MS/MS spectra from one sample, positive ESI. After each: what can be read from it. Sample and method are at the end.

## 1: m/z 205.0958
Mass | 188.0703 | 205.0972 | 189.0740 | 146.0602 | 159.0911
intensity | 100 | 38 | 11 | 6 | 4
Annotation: Losses from the precursor: NH3 to 188.0703. Likely Tryptophan, NC(Cc1c[nH]c2ccccc12)C(=O)O (C11H12N2O2, [M+H]+). Likely class: Indoles and derivatives. Eluted at 1.4 min.
Ranked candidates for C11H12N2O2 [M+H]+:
Tryptophan, NC(Cc1c[nH]c2ccccc12)C(=O)O, p=78%
something else, p=22%

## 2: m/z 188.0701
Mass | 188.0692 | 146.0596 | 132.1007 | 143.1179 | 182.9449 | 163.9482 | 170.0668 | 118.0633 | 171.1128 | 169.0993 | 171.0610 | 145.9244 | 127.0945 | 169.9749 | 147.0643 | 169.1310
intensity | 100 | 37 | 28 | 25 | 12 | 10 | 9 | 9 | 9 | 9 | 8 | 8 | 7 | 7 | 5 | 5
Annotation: Losses from the precursor: C2H2O to 146.0596. The ion is C11H10NO2+. Eluted at 0.8 min.

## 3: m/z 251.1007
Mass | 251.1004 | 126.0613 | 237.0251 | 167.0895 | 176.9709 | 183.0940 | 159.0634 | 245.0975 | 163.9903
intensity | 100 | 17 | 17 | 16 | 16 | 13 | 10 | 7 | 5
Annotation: The ion is C10H16N2NaO4+. Another ion of the same compound would help confirm this. Eluted at 1.2 min.

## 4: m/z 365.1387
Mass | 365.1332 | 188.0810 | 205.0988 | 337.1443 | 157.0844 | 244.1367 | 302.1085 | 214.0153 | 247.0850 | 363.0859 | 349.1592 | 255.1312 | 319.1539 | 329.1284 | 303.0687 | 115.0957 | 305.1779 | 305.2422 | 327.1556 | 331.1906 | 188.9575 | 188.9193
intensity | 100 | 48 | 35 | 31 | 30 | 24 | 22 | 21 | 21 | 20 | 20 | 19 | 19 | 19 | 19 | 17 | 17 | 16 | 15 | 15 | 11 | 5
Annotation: Losses from the precursor: CO to 337.1443. Tentative composition C20H22NaO5+. Another ion of the same compound would help confirm this. Some main peaks are unassigned, so the spectrum may be mixed. Eluted at 1.0 min.

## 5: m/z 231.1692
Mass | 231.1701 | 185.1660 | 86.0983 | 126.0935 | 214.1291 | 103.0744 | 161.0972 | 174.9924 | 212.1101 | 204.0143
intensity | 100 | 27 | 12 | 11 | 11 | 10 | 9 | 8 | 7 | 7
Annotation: Tentative composition C11H23N2O3+. A better scan would help confirm this. Eluted at 0.8 min.

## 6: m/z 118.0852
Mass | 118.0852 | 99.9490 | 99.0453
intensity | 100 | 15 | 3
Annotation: The ion is C5H12NO2+. A better scan would help confirm this. Eluted at 0.9 min.

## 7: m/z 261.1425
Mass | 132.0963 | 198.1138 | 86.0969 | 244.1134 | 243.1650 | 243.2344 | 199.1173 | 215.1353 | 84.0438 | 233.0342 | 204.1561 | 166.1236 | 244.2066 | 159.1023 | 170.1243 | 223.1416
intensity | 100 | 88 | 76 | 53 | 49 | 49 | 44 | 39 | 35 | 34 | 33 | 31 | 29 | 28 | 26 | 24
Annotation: Small ions: 86.0969 C5H12N+. Commonly read as 86.0969 (leucine or isoleucine immonium), though other structures fit. Candidate ion formulas, none certain: C15H21N2S+ (score 0.29, explains 33%). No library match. Eluted at 1.4 min.

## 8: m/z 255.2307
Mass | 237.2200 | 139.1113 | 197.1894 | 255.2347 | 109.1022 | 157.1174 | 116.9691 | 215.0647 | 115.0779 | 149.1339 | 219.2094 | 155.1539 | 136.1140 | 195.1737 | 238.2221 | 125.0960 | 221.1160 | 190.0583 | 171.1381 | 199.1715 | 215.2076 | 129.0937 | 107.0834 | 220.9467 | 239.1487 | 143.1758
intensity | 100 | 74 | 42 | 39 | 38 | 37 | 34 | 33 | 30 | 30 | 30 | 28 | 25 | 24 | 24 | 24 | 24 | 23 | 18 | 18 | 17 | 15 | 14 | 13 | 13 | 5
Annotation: Losses from the precursor: H2O to 237.2200, 2 H2O to 219.2094. The ion is C16H31O2+. Eluted at 1.4 min.

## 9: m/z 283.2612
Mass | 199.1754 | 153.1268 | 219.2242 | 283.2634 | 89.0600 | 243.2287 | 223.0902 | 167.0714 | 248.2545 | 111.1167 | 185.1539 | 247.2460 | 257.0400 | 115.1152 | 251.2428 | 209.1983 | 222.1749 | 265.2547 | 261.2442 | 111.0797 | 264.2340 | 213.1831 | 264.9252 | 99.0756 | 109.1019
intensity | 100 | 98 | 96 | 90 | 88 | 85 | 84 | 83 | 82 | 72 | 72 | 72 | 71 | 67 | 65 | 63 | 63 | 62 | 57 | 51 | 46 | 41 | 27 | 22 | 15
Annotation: Tentative composition C18H35O2+. A better scan would help confirm this. Eluted at 1.1 min.

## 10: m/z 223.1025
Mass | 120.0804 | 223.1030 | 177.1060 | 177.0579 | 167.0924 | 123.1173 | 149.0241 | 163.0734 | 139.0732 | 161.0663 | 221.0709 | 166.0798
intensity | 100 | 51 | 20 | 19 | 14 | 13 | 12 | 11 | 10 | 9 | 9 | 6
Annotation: Small ions: 120.0804 C8H10N+. Commonly read as 120.0804 (phenylalanine immonium), though other structures fit. Formula: undetermined. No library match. Eluted at 1.0 min.

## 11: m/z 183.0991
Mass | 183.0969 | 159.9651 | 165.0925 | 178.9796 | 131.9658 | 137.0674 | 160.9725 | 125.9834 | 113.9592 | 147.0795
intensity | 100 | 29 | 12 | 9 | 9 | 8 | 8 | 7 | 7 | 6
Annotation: Likely inorganic or metal-containing ion. A better scan would help confirm this. Eluted at 0.8 min.

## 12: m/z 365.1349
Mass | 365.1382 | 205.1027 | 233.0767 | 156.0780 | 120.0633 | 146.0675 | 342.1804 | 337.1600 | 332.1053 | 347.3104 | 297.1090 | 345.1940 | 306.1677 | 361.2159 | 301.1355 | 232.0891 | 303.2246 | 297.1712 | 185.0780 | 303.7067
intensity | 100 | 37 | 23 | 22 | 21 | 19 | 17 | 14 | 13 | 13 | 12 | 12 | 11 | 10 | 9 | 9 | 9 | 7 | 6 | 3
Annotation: Tentative composition C20H22NaO5+. Another ion of the same compound would help confirm this. Eluted at 1.0 min.

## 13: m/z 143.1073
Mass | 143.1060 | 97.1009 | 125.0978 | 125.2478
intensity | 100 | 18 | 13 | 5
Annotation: Losses from the precursor: H2O to 125.0978, CH2O2 to 97.1009. Tentative composition C8H15O2+. Eluted at 1.0 min.

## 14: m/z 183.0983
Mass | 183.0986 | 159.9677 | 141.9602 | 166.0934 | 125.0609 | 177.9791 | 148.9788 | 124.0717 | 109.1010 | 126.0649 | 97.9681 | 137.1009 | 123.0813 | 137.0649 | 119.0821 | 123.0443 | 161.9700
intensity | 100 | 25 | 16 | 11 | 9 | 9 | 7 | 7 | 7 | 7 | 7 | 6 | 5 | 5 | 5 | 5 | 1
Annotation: Tentative composition C6H11N6O+. A better scan would help confirm this. Eluted at 1.4 min.

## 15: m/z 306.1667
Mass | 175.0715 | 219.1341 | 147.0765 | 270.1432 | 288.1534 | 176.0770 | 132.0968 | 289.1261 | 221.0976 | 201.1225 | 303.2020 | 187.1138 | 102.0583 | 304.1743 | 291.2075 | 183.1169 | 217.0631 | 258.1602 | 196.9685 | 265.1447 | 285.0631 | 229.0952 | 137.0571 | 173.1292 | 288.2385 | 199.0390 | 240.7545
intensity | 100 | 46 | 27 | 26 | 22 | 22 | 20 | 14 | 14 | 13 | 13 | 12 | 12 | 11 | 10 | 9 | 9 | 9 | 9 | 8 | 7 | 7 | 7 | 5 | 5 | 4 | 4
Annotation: Candidate ion formulas, none certain: C12H24N3O6+ (score 0.09, explains 47%). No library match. Eluted at 0.9 min.

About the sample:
Source: Homo sapiens
Instrument: maXis
Preparation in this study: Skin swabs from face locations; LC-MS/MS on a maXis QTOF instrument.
Material: facial skin swab
Treatment: Colgate facial cleanser
Time: day 1, 24 hours after first use
Dataset: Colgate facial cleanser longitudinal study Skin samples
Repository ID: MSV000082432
